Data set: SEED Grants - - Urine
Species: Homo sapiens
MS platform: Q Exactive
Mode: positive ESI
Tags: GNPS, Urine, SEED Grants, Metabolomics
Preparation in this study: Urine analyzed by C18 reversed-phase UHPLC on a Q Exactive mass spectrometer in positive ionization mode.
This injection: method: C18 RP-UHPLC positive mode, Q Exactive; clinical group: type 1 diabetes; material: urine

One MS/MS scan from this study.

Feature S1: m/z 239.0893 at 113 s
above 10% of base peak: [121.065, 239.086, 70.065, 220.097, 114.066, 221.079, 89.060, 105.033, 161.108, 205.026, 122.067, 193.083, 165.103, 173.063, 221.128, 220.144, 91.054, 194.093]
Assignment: Precursor loses H2O to 221.079, CH2O2 to 193.083. Fragments with one fitting formula: 165.103 C9H13N2O+, 114.066 C4H8N3O+, 89.060 C4H9O2+, 70.065 C4H8N+. Often a marker: 89.060 (polyethylene glycol unit), 70.065 (proline immonium); isomers are possible.
